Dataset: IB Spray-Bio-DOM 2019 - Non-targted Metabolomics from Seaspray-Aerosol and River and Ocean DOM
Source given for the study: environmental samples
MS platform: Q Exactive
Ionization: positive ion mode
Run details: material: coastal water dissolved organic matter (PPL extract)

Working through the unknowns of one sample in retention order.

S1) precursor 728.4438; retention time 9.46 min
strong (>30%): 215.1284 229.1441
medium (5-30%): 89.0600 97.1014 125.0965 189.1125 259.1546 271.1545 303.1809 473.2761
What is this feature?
C34H66NO15+; most likely C34H62O15 as [M+NH4]+. No structure assigned. This scan alone may not settle the call.
Peak formulas, by exact mass: 303.1809 C15H27O6+ | 271.1545 C14H23O5+ | 259.1546 C13H23O5+ | 229.1441 C12H21O4+ | 215.1284 C11H19O4+ | 189.1125 C9H17O4+ | 125.0965 C8H13O+ | 97.1014 C7H13+ | 89.0600 C4H9O2+
Possible structures for C34H62O15 [M+NH4]+ (probability): O=C(O)CCCCCCCC(=O)OCCOCCOCCOCCOCCOCCOCCOCCOC(=O)CCCCCCCC(=O)O (in silico) (0.10) | none of these (0.90)

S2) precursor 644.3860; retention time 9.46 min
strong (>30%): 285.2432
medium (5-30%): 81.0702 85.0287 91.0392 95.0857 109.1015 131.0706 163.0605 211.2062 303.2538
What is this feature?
Tentative composition C29H58NO14+.
Peak formulas, by exact mass: 303.2538 C17H35O4+ | 285.2432 C17H33O3+ | 211.2062 C14H27O+ | 163.0605 C6H11O5+ | 131.0706 C6H11O3+ | 109.1015 C8H13+ | 95.0857 C7H11+ | 91.0392 C3H7O3+ | 85.0287 C4H5O2+ | 81.0702 C6H9+

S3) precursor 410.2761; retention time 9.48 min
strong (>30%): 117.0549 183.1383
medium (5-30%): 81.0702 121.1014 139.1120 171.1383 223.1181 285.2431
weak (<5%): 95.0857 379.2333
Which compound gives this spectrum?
C19H40NO8+; most likely C19H36O8 as [M+NH4]+. No structure assigned.
Peak formulas, by exact mass: 379.2333 C18H35O8+ | 285.2431 C17H33O3+ | 223.1181 C9H19O6+ | 183.1383 C11H19O2+ | 171.1383 C10H19O2+ | 139.1120 C9H15O+ | 121.1014 C9H13+ | 117.0549 C5H9O3+ | 95.0857 C7H11+ | 81.0702 C6H9+

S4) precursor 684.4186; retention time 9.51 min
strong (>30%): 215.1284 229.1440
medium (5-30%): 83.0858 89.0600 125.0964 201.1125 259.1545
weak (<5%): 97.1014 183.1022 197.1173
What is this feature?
Low-mass fragments fit 125.0964 C8H13O+, 89.0600 C4H9O2+, 83.0858 C6H11+.

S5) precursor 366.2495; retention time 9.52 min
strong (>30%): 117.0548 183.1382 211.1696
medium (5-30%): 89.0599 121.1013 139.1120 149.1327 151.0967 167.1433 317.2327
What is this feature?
C17H36NO7+; most likely C17H32O7 as [M+NH4]+. No structure assigned. Likely class: Carboxylic acids and derivatives. This scan alone may not settle the call.
Peak formulas, by exact mass: 183.1382 C11H19O2+ | 167.1433 C11H19O+ | 151.0967 C6H15O4+ | 149.1327 C11H17+ | 139.1120 C9H15O+ | 121.1013 C9H13+ | 117.0548 C5H9O3+ | 89.0599 C4H9O2+

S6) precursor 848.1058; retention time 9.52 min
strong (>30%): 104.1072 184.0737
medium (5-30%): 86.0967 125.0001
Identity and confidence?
Low-mass fragments fit 104.1072 C5H14NO+, 86.0967 C5H12N+. Possible markers: 104.1072 (choline).

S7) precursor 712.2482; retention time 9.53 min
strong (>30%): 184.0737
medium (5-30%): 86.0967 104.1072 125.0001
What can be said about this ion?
Low-mass fragments fit 104.1072 C5H14NO+, 86.0967 C5H12N+.

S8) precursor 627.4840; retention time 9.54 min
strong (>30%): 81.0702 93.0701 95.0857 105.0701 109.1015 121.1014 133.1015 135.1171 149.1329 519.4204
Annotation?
C36H67O8+; most likely C36H66O8 as [M+H]+. No structure assigned.
Peak formulas, by exact mass: 149.1329 C11H17+ | 135.1171 C10H15+ | 121.1014 C9H13+ | 109.1015 C8H13+ | 105.0701 C8H9+ | 95.0857 C7H11+ | 93.0701 C7H9+ | 81.0702 C6H9+

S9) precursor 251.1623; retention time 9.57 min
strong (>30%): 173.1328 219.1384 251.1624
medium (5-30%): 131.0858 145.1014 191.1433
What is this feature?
The ion is C13H24NaO3+. Another ion of the same compound would help confirm this.

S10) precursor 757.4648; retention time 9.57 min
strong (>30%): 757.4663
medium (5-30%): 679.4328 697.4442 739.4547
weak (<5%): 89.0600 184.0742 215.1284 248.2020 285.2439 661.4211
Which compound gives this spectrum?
C42H65N2O10+; most likely C42H64N2O10 as [M+H]+. No structure assigned.
Peak formulas, by exact mass: 757.4663 C42H65N2O10+ precursor | 739.4547 C42H63N2O9+ | 697.4442 C40H61N2O8+ | 679.4328 C40H59N2O7+ | 661.4211 C40H57N2O6+ | 285.2439 C17H33O3+ | 248.2020 C16H26NO+ | 215.1284 C11H19O4+

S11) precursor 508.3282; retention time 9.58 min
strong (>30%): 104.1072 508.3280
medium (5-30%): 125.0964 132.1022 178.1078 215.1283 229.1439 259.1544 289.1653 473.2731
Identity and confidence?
[M+H]+ of C28H45NO7; a weak lead is CCC=CCC=CCC=CCC=CCC=CCC(=O)OCC(O)COC(OCC[N+](C)(C)C)C(=O)[O-] or something close to it. This scan alone may not settle the call.
Peak formulas, by exact mass: 508.3280 C28H46NO7+ precursor | 289.1653 C14H25O6+ | 259.1544 C13H23O5+ | 229.1439 C12H21O4+ | 215.1283 C11H19O4+ | 178.1078 C7H16NO4+ | 132.1022 C6H14NO2+ | 125.0964 C8H13O+ | 104.1072 C5H14NO+
Possible structures for C28H45NO7 [M+H]+ (probability): CCC=CCC=CCC=CCC=CCC=CCC(=O)OCC(O)COC(OCC[N+](C)(C)C)C(=O)[O-] (0.64) | none of these (0.36)

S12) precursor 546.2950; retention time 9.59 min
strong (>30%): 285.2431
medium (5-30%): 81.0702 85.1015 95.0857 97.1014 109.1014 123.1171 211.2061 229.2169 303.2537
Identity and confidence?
A weak lead: SQMG 14:0, C23H44O11S, [M+NH4]+.
Peak formulas, by exact mass: 303.2537 C17H35O4+ | 285.2431 C17H33O3+ | 229.2169 C14H29O2+ | 211.2061 C14H27O+ | 123.1171 C9H15+ | 109.1014 C8H13+ | 97.1014 C7H13+ | 95.0857 C7H11+ | 85.1015 C6H13+ | 81.0702 C6H9+

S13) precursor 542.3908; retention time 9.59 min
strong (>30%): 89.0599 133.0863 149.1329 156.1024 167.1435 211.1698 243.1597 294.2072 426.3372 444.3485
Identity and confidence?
Tentative composition C26H56NO10+. This spectrum alone may not be enough to confirm it.
Peak formulas, by exact mass: 294.2072 C17H28NO3+ | 243.1597 C13H23O4+ | 211.1698 C13H23O2+ | 167.1435 C11H19O+ | 156.1024 C8H14NO2+ | 149.1329 C11H17+ | 89.0599 C4H9O2+

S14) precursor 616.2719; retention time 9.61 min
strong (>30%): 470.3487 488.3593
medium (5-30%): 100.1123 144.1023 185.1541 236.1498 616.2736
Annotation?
Low-mass fragments fit 144.1023 C7H14NO2+, 100.1123 C6H14N+.

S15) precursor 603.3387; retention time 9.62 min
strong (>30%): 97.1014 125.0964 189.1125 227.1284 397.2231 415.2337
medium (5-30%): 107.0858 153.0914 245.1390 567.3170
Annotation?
Tentative composition C30H51O12+.
Peak formulas, by exact mass: 567.3170 C30H47O10+ | 415.2337 C21H35O8+ | 397.2231 C21H33O7+ | 245.1390 C12H21O5+ | 227.1284 C12H19O4+ | 189.1125 C9H17O4+ | 153.0914 C9H13O2+ | 125.0964 C8H13O+ | 107.0858 C8H11+ | 97.1014 C7H13+
